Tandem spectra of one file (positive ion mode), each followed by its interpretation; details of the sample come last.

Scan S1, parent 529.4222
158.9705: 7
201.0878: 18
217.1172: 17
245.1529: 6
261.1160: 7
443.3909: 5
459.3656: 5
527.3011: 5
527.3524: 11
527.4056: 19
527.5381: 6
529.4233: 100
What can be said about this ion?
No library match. Formula candidates: C29H57N2O6+, score 0.09. It comes off at 562 s.

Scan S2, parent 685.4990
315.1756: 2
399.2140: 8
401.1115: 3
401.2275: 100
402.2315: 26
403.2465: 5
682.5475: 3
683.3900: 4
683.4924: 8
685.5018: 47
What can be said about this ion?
Ion formula probably C40H70NaO7+. It comes off at 556 s.
Peaks: 399.2140 C22H32NaO5+; 401.2275 C22H34NaO5+; 685.5018 precursor

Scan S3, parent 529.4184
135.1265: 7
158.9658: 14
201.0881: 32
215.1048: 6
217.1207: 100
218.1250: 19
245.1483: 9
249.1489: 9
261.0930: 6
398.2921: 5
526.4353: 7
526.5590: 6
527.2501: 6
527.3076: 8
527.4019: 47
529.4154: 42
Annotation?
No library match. Formula candidates: C29H57N2O6+, score 0.36. It comes off at 558 s.

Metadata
Source given for the study: animalia
MS platform: maXis
Preparation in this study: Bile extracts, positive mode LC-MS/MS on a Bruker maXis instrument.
Method: positive mode LC-MS/MS, maXis
Material: bile
Title: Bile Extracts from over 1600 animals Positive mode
Tags: Bile Acids, Animals, Bile Salts
MassIVE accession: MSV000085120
